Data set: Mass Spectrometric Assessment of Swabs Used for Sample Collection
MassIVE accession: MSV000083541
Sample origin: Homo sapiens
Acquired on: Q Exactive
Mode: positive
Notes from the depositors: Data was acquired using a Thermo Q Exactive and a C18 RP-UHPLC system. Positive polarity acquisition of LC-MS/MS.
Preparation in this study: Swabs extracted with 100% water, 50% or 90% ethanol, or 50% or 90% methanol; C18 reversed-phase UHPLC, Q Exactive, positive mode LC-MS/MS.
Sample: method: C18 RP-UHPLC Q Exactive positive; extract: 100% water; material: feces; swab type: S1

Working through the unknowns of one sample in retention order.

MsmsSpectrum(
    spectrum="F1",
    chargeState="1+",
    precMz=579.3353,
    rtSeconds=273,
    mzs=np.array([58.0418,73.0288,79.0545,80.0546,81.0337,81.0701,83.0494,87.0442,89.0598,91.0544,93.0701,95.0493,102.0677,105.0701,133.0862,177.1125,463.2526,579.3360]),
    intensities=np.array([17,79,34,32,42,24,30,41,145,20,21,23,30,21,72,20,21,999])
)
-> Ranked ion formulas (unconfirmed): C32H51O7S+ (95% of fragment height); C28H51O12+ (91% of fragment height). If C32H51O7S+: main product ions: 463.2526 C26H39O5S+, 105.0701 C8H9+, 95.0493 C6H7O+, 93.0701 C7H9+, 91.0544 C7H7+, 87.0442 C4H7O2+, 83.0494 C5H7O+, 81.0701 C6H9+, 81.0337 C5H5O+, 79.0545 C6H7+, 73.0288 C3H5O2+.

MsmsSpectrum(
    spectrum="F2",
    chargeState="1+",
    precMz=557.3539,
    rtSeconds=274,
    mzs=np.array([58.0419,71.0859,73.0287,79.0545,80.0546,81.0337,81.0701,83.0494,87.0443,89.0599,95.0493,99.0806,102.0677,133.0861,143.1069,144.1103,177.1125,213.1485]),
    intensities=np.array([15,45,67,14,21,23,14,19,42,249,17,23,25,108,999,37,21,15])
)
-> Likely CCCCCC(=O)OCCOCCOCCOCCOCCOCCOCCOCCOCCOCCO (C26H52O12, [M+H]+). Class: Fatty Acyls. (p = 0.74).
Peaks:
- m/z 143.1069 C8H15O2+
- m/z 89.0599 C4H9O2+
- m/z 87.0443 C4H7O2+
- m/z 73.0287 C3H5O2+
- m/z 71.0859 C5H11+
Possible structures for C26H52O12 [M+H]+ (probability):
- CCCCCC(=O)OCCOCCOCCOCCOCCOCCOCCOCCOCCOCCO, p=74%
- none of these, p=26%

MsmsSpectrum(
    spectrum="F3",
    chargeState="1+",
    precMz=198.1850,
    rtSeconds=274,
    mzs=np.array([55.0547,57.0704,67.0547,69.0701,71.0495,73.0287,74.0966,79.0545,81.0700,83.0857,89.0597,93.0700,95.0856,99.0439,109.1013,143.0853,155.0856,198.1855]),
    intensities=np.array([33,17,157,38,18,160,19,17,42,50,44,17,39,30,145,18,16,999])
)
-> Best ion formula, uncertain: C12H24NO+. (p = 0.63).
Peaks:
- m/z 198.1855 C12H24NO+ precursor
- m/z 109.1013 C8H13+ (C4H11NO lost)
- m/z 95.0856 C7H11+ (C5H13NO lost)
- m/z 93.0700 C7H9+ (C5H15NO lost)
- m/z 83.0857 C6H11+ (C6H13NO lost)
- m/z 81.0700 C6H9+ (C6H15NO lost)
- m/z 79.0545 C6H7+ (C6H17NO lost)
- m/z 74.0966 C4H12N+ (C8H12O lost)
- m/z 71.0495 C4H7O+ (C8H17N lost)
- m/z 69.0701 C5H9+ (C7H15NO lost)
- m/z 67.0547 C5H7+ (C7H17NO lost)
- m/z 57.0704 C4H9+ (C8H15NO lost)
- m/z 55.0547 C4H7+ (C8H17NO lost)

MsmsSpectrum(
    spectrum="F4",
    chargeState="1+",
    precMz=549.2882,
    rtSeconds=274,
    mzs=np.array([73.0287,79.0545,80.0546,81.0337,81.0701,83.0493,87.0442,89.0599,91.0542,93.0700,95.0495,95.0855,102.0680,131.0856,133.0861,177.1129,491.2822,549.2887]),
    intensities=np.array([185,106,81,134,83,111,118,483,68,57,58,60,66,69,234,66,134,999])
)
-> [M+Na]+ of C24H46O12; best candidate, uncertain: CCCCCC(=O)OCCOCCOCCOCCOCCOCCOCCOCCOCC(=O)O. Class: Carboxylic acids and derivatives. This ion alone may not settle the call. (p = 0.61).
Peaks:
- m/z 549.2887 C24H46NaO12+ precursor
- m/z 491.2822 C22H44NaO10+ (C2H2O2 lost)
- m/z 131.0856 C10H11+
- m/z 95.0855 C7H11+
- m/z 95.0495 C6H7O+
- m/z 93.0700 C7H9+
- m/z 91.0542 C7H7+
- m/z 89.0599 C4H9O2+
- m/z 87.0442 C4H7O2+
- m/z 83.0493 C5H7O+
- m/z 81.0701 C6H9+
- m/z 81.0337 C5H5O+
- m/z 79.0545 C6H7+
- m/z 73.0287 C3H5O2+

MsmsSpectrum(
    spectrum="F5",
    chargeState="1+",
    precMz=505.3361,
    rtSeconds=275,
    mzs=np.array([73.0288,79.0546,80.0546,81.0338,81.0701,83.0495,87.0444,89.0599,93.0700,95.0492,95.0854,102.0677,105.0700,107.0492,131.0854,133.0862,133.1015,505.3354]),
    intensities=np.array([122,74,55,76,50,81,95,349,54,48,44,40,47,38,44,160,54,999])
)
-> Best ion formula, uncertain: C24H50NaO9+. This ion alone may not settle the call. (p = 0.54).
Peaks:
- m/z 505.3354 C24H50NaO9+ precursor
- m/z 131.0854 C10H11+
- m/z 107.0492 C7H7O+
- m/z 105.0700 C8H9+
- m/z 95.0854 C7H11+
- m/z 95.0492 C6H7O+
- m/z 93.0700 C7H9+
- m/z 89.0599 C4H9O2+
- m/z 87.0444 C4H7O2+
- m/z 83.0495 C5H7O+
- m/z 81.0701 C6H9+
- m/z 81.0338 C5H5O+
- m/z 79.0546 C6H7+
- m/z 73.0288 C3H5O2+

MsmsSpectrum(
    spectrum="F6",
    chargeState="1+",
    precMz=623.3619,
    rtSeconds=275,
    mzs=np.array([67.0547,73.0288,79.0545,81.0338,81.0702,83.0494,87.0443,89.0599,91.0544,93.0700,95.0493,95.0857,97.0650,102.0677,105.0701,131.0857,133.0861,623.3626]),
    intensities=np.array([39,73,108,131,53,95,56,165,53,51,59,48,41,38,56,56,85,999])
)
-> Likely formula C28H56O13 ([M+Na]+, ion C28H56NaO13+). This ion alone may not settle the call. (p = 0.73).
Peaks:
- m/z 623.3626 C28H56NaO13+ precursor
- m/z 131.0857 C10H11+
- m/z 105.0701 C8H9+
- m/z 97.0650 C6H9O+
- m/z 95.0857 C7H11+
- m/z 95.0493 C6H7O+
- m/z 93.0700 C7H9+
- m/z 91.0544 C7H7+
- m/z 89.0599 C4H9O2+
- m/z 87.0443 C4H7O2+
- m/z 83.0494 C5H7O+
- m/z 81.0702 C6H9+
- m/z 81.0338 C5H5O+
- m/z 79.0545 C6H7+
- m/z 73.0288 C3H5O2+
- m/z 67.0547 C5H7+

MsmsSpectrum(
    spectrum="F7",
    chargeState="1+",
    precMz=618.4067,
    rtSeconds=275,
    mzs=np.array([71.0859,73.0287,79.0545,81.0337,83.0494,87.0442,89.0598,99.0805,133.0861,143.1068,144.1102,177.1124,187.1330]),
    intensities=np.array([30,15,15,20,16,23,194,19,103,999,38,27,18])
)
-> Likely CCCCCC(=O)OCCOCCOCCOCCOCCOCCOCCOCCOCCOCCOCCO (C28H56O13, [M+NH4]+). (p = 0.72).
Peaks:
- m/z 143.1068 C8H15O2+
- m/z 89.0598 C4H9O2+
Possible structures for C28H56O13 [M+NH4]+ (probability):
- CCCCCC(=O)OCCOCCOCCOCCOCCOCCOCCOCCOCCOCCOCCO, p=72%
- CCC(C)(C)C(=O)OCCOCCOCCOCCOCCOCCOCCOCCOCCOCCOCCO, p=3%
- none of these, p=25%

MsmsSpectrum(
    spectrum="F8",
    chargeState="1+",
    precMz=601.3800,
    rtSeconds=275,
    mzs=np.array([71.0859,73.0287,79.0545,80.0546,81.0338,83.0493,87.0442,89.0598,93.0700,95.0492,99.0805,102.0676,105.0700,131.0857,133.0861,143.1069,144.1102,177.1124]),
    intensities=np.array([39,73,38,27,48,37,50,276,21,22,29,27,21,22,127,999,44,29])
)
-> Best ion formula, uncertain: C28H57O13+. (p = 0.79).
Peaks:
- m/z 143.1069 C8H15O2+
- m/z 89.0598 C4H9O2+
- m/z 87.0442 C4H7O2+
- m/z 81.0338 C5H5O+
- m/z 73.0287 C3H5O2+

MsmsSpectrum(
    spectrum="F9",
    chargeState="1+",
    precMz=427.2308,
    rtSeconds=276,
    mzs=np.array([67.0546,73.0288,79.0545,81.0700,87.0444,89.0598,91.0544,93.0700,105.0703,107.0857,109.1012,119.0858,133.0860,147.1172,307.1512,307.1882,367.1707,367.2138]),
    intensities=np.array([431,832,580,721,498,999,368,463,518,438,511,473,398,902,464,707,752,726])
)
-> Fragments with one fitting formula: 147.1172 C11H15+, 119.0858 C9H11+, 109.1012 C8H13+, 107.0857 C8H11+, 105.0703 C8H9+, 93.0700 C7H9+, 91.0544 C7H7+, 89.0598 C4H9O2+, 87.0444 C4H7O2+, 81.0700 C6H9+, 79.0545 C6H7+, 73.0288 C3H5O2+, 67.0546 C5H7+. Commonly read as 91.0544 (benzyl or tropylium), 89.0598 (polyethylene glycol unit), though other structures fit.

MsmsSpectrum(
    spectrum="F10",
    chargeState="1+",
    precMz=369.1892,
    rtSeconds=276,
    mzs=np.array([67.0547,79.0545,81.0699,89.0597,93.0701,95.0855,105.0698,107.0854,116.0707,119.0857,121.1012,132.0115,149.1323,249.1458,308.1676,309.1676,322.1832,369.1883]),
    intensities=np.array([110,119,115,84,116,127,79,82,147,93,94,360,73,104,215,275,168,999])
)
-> Likely formula C17H30O7 ([M+Na]+, ion C17H30NaO7+). (p = 0.73).
Peaks:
- m/z 369.1883 C17H30NaO7+ precursor
- m/z 309.1676 C15H26NaO5+ (C2H4O2 lost)
- m/z 249.1458 C13H22NaO3+ (C4H8O4 lost)
- m/z 149.1323 C11H17+
- m/z 121.1012 C9H13+
- m/z 119.0857 C9H11+
- m/z 107.0854 C8H11+
- m/z 105.0698 C8H9+
- m/z 95.0855 C7H11+
- m/z 93.0701 C7H9+
- m/z 89.0597 C4H9O2+
- m/z 81.0699 C6H9+
- m/z 79.0545 C6H7+
- m/z 67.0547 C5H7+

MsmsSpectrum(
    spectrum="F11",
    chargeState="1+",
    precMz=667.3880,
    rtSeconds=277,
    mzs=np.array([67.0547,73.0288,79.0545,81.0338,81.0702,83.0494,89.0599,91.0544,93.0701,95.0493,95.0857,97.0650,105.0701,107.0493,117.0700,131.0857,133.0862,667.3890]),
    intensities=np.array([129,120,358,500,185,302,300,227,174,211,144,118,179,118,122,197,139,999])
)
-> [M+Na]+ of C30H60O14; best candidate, uncertain: CCCCCC(=O)OCCOCCOCCOCCOCCOCCOCCOCCOCCOCCOCCOCCO. This ion alone may not settle the call. (p = 0.56).
Peaks:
- m/z 667.3890 C30H60NaO14+ precursor
- m/z 131.0857 C10H11+
- m/z 117.0700 C9H9+
- m/z 107.0493 C7H7O+
- m/z 105.0701 C8H9+
- m/z 97.0650 C6H9O+
- m/z 95.0857 C7H11+
- m/z 95.0493 C6H7O+
- m/z 93.0701 C7H9+
- m/z 91.0544 C7H7+
- m/z 89.0599 C4H9O2+
- m/z 83.0494 C5H7O+
- m/z 81.0702 C6H9+
- m/z 81.0338 C5H5O+
- m/z 79.0545 C6H7+
- m/z 73.0288 C3H5O2+
- m/z 67.0547 C5H7+

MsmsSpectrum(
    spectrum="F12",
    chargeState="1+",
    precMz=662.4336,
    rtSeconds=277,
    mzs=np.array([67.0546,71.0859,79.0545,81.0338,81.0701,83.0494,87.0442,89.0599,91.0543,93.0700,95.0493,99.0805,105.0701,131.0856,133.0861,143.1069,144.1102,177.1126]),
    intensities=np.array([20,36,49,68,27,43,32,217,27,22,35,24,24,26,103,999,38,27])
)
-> Likely CCCCCC(=O)OCCOCCOCCOCCOCCOCCOCCOCCOCCOCCOCCOCCO (C30H60O14, [M+NH4]+). Class: Fatty Acyls. (p = 0.72).
Peaks:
- m/z 143.1069 C8H15O2+
- m/z 89.0599 C4H9O2+
- m/z 83.0494 C5H7O+
- m/z 81.0338 C5H5O+
- m/z 79.0545 C6H7+
Possible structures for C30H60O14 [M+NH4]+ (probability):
- CCCCCC(=O)OCCOCCOCCOCCOCCOCCOCCOCCOCCOCCOCCOCCO, p=72%
- none of these, p=28%

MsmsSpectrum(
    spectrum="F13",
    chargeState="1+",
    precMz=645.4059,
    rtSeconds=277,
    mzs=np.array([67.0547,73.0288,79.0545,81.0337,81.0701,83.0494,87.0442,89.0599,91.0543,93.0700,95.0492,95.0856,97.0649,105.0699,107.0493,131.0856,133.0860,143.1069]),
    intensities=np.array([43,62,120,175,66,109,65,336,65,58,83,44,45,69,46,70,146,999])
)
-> Best ion formula, uncertain: C30H61O14+. (p = 0.61).
Peaks:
- m/z 143.1069 C8H15O2+
- m/z 131.0856 C10H11+
- m/z 107.0493 C7H7O+
- m/z 105.0699 C8H9+
- m/z 97.0649 C6H9O+
- m/z 95.0856 C7H11+
- m/z 95.0492 C6H7O+
- m/z 93.0700 C7H9+
- m/z 91.0543 C7H7+
- m/z 89.0599 C4H9O2+
- m/z 87.0442 C4H7O2+
- m/z 83.0494 C5H7O+
- m/z 81.0701 C6H9+
- m/z 81.0337 C5H5O+
- m/z 79.0545 C6H7+
- m/z 73.0288 C3H5O2+
- m/z 67.0547 C5H7+
Possible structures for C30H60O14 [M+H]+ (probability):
- CCCCCC(=O)OCCOCCOCCOCCOCCOCCOCCOCCOCCOCCOCCOCCO, p=43%
- none of these, p=57%

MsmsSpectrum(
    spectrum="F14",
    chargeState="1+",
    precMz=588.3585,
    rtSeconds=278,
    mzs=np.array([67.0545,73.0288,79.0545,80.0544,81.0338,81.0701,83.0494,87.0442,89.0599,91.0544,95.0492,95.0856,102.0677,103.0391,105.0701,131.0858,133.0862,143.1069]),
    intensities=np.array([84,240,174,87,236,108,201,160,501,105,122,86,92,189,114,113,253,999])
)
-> Tentatively CCCCCC(=O)OCCOCCOCCOCCOCCOCCOCCOCCOCCOCC(=O)O or a related isomer (C26H50O13, [M+NH4]+). (p = 0.50).
Peaks:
- m/z 143.1069 C8H15O2+
- m/z 131.0858 C10H11+
- m/z 105.0701 C8H9+
- m/z 103.0391 C4H7O3+
- m/z 95.0856 C7H11+
- m/z 95.0492 C6H7O+
- m/z 91.0544 C7H7+
- m/z 89.0599 C4H9O2+
- m/z 87.0442 C4H7O2+
- m/z 83.0494 C5H7O+
- m/z 81.0701 C6H9+
- m/z 81.0338 C5H5O+
- m/z 79.0545 C6H7+
- m/z 73.0288 C3H5O2+
- m/z 67.0545 C5H7+
Possible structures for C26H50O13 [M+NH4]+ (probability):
- CCCCCC(=O)OCCOCCOCCOCCOCCOCCOCCOCCOCCOCC(=O)O, p=29%
- none of these, p=71%

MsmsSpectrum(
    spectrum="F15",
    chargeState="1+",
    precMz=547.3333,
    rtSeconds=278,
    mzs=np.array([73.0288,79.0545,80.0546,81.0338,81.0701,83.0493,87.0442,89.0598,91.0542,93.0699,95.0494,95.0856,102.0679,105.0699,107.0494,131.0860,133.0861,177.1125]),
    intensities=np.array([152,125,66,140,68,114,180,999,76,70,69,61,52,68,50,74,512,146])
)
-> Likely dodecaethylene glycol, OCCOCCOCCOCCOCCOCCOCCOCCOCCOCCOCCOCCO (C24H50O13, [M+H]+). (p = 0.83).
Peaks:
- m/z 131.0860 C10H11+
- m/z 107.0494 C7H7O+
- m/z 105.0699 C8H9+
- m/z 95.0856 C7H11+
- m/z 95.0494 C6H7O+
- m/z 93.0699 C7H9+
- m/z 91.0542 C7H7+
- m/z 89.0598 C4H9O2+
- m/z 87.0442 C4H7O2+
- m/z 83.0493 C5H7O+
- m/z 81.0701 C6H9+
- m/z 81.0338 C5H5O+
- m/z 79.0545 C6H7+
- m/z 73.0288 C3H5O2+
Possible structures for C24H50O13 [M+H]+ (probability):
- dodecaethylene glycol, OCCOCCOCCOCCOCCOCCOCCOCCOCCOCCOCCOCCO, p=83%
- none of these, p=17%

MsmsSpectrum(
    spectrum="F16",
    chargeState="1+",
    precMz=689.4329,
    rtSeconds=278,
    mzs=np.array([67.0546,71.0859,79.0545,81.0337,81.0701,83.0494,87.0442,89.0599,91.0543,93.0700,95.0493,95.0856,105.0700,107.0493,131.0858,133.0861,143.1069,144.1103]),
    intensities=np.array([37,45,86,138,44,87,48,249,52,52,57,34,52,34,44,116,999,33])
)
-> Best ion formula, uncertain: C32H65O15+. The call may need more than this one scan. (p = 0.67).
Peaks:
- m/z 143.1069 C8H15O2+
- m/z 131.0858 C10H11+
- m/z 105.0700 C8H9+
- m/z 95.0493 C6H7O+
- m/z 93.0700 C7H9+
- m/z 91.0543 C7H7+
- m/z 89.0599 C4H9O2+
- m/z 87.0442 C4H7O2+
- m/z 83.0494 C5H7O+
- m/z 81.0701 C6H9+
- m/z 81.0337 C5H5O+
- m/z 79.0545 C6H7+
- m/z 71.0859 C5H11+
Possible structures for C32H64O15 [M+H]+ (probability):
- C=CCOCCOCCOCCOCCOCCOCCOCCOCCOCCOCCOCCOCCOCCOCCOC, p=27%
- none of these, p=73%

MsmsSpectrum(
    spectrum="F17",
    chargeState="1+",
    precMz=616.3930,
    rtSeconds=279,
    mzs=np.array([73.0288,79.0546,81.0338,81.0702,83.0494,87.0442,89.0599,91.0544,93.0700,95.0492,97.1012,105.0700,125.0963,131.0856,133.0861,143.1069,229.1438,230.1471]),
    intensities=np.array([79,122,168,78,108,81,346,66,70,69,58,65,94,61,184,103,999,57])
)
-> Likely formula C28H54O13 ([M+NH4]+, ion C28H58NO13+). (p = 0.77).
Peaks:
- m/z 229.1438 C12H21O4+
- m/z 143.1069 C8H15O2+
- m/z 131.0856 C10H11+
- m/z 125.0963 C8H13O+
- m/z 105.0700 C8H9+
- m/z 97.1012 C7H13+
- m/z 95.0492 C6H7O+
- m/z 93.0700 C7H9+
- m/z 91.0544 C7H7+
- m/z 89.0599 C4H9O2+
- m/z 87.0442 C4H7O2+
- m/z 83.0494 C5H7O+
- m/z 81.0702 C6H9+
- m/z 81.0338 C5H5O+
- m/z 79.0546 C6H7+
- m/z 73.0288 C3H5O2+

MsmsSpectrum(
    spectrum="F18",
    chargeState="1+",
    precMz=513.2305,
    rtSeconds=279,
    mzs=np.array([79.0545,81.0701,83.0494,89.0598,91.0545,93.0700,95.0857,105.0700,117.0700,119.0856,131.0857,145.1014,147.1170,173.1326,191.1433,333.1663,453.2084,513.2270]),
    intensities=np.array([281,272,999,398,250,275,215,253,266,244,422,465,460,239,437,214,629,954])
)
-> Ranked ion formulas (unconfirmed): C29H37O6S+ (96% of fragment height). Fragments with one fitting formula: 173.1326 C13H17+, 147.1170 C11H15+, 145.1014 C11H13+, 131.0857 C10H11+, 119.0856 C9H11+, 117.0700 C9H9+, 105.0700 C8H9+, 95.0857 C7H11+, 93.0700 C7H9+, 91.0545 C7H7+, 89.0598 C4H9O2+, 83.0494 C5H7O+, 81.0701 C6H9+, 79.0545 C6H7+. Commonly read as 91.0545 (benzyl or tropylium), 89.0598 (polyethylene glycol unit), though other structures fit.

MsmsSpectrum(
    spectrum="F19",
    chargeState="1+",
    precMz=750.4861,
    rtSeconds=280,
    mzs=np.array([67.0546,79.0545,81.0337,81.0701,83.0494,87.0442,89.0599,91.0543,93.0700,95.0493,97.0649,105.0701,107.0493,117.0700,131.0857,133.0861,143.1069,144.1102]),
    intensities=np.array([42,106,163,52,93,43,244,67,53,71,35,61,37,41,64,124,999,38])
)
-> Likely formula C34H68O16 ([M+NH4]+, ion C34H72NO16+). (p = 0.82).
Peaks:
- m/z 143.1069 C8H15O2+
- m/z 131.0857 C10H11+
- m/z 117.0700 C9H9+
- m/z 105.0701 C8H9+
- m/z 95.0493 C6H7O+
- m/z 93.0700 C7H9+
- m/z 91.0543 C7H7+
- m/z 89.0599 C4H9O2+
- m/z 87.0442 C4H7O2+
- m/z 83.0494 C5H7O+
- m/z 81.0701 C6H9+
- m/z 81.0337 C5H5O+
- m/z 79.0545 C6H7+
- m/z 67.0546 C5H7+
Possible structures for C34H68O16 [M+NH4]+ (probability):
- CCCCCC(=O)OCCOCCOCCOCCOCCOCCOCCOCCOCCOCCOCCOCCOCCOCCO (in silico), p=20%
- none of these, p=80%

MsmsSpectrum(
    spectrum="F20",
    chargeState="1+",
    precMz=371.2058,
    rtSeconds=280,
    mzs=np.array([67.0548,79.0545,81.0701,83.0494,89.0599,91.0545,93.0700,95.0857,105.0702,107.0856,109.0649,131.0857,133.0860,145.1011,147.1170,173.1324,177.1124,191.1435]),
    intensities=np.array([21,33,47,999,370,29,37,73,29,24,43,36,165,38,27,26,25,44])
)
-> Ranked ion formulas (unconfirmed): C19H31O7+ (100% of fragment height). If C19H31O7+: peaks explained: 191.1435 C13H19O+, 109.0649 C7H9O+, 95.0857 C7H11+, 89.0599 C4H9O2+, 83.0494 C5H7O+, 81.0701 C6H9+.

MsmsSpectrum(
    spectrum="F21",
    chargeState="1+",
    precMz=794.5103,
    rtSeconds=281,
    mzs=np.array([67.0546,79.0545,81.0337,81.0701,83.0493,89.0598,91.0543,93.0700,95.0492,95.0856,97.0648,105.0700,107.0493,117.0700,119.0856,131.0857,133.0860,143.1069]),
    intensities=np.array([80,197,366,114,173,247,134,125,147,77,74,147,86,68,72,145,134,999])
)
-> Best ion formula, uncertain: C36H76NO17+. (p = 0.60).
Peaks:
- m/z 143.1069 C8H15O2+
- m/z 131.0857 C10H11+
- m/z 119.0856 C9H11+
- m/z 117.0700 C9H9+
- m/z 107.0493 C7H7O+
- m/z 105.0700 C8H9+
- m/z 97.0648 C6H9O+
- m/z 95.0856 C7H11+
- m/z 95.0492 C6H7O+
- m/z 93.0700 C7H9+
- m/z 91.0543 C7H7+
- m/z 89.0598 C4H9O2+
- m/z 83.0493 C5H7O+
- m/z 81.0701 C6H9+
- m/z 81.0337 C5H5O+
- m/z 79.0545 C6H7+
- m/z 67.0546 C5H7+
Possible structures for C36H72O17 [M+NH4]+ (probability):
- CCCCCC(=O)OCCOCCOCCOCCOCCOCCOCCOCCOCCOCCOCCOCCOCCOCCOCCO (in silico), p=13%
- none of these, p=87%

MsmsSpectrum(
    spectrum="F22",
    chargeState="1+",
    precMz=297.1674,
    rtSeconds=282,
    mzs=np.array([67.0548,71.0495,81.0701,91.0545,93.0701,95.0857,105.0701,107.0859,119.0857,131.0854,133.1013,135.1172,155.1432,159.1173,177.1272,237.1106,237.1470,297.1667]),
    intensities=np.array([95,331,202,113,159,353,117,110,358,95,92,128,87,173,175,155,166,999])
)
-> Ranked ion formulas (unconfirmed): C14H26NaO5+ (100% of fragment height). Precursor loses C2H4O2 to 237.1470. Fragments with one fitting formula: 159.1173 C12H15+, 155.1432 C10H19O+, 135.1172 C10H15+, 131.0854 C10H11+, 119.0857 C9H11+, 107.0859 C8H11+, 105.0701 C8H9+, 95.0857 C7H11+, 93.0701 C7H9+, 91.0545 C7H7+, 81.0701 C6H9+, 71.0495 C4H7O+, 67.0548 C5H7+. Commonly read as 91.0545 (benzyl or tropylium), though other structures fit.

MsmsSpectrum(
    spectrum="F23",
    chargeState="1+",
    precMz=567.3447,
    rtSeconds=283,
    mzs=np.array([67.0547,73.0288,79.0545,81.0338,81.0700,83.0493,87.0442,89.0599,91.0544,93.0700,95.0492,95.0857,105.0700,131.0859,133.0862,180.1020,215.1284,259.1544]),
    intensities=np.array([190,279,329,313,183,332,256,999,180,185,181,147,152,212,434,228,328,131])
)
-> Fragments with one fitting formula: 131.0859 C10H11+, 105.0700 C8H9+, 95.0857 C7H11+, 95.0492 C6H7O+, 93.0700 C7H9+, 91.0544 C7H7+, 89.0599 C4H9O2+, 87.0442 C4H7O2+, 83.0493 C5H7O+, 81.0700 C6H9+, 81.0338 C5H5O+, 79.0545 C6H7+, 73.0288 C3H5O2+, 67.0547 C5H7+. Commonly read as 91.0544 (benzyl or tropylium), 89.0599 (polyethylene glycol unit), though other structures fit.

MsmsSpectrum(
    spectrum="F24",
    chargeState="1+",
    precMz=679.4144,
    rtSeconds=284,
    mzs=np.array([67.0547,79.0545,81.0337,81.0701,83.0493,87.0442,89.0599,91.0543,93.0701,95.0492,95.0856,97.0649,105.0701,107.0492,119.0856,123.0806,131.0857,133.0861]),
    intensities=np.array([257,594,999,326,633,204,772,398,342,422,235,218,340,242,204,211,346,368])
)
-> Fragments with one fitting formula: 131.0857 C10H11+, 123.0806 C8H11O+, 119.0856 C9H11+, 107.0492 C7H7O+, 105.0701 C8H9+, 97.0649 C6H9O+, 95.0856 C7H11+, 95.0492 C6H7O+, 93.0701 C7H9+, 91.0543 C7H7+, 89.0599 C4H9O2+, 87.0442 C4H7O2+, 83.0493 C5H7O+, 81.0701 C6H9+, 81.0337 C5H5O+, 79.0545 C6H7+, 67.0547 C5H7+. Commonly read as 91.0543 (benzyl or tropylium), 89.0599 (polyethylene glycol unit), though other structures fit.

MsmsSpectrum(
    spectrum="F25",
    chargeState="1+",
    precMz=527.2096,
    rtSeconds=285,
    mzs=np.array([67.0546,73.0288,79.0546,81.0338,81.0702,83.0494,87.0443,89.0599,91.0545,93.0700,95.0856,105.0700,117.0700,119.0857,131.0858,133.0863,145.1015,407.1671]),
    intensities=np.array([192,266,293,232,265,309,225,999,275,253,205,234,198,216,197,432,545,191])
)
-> Ranked ion formulas (unconfirmed): C29H35O7S+ (100% of fragment height); C23H36NaO12+ (100% of fragment height). If C29H35O7S+: peaks explained: 407.1671 C25H27O3S+, 145.1015 C11H13+, 131.0858 C10H11+, 119.0857 C9H11+, 117.0700 C9H9+, 105.0700 C8H9+, 95.0856 C7H11+, 93.0700 C7H9+, 91.0545 C7H7+, 87.0443 C4H7O2+, 83.0494 C5H7O+, 81.0702 C6H9+, 81.0338 C5H5O+, 79.0546 C6H7+, 73.0288 C3H5O2+, 67.0546 C5H7+.
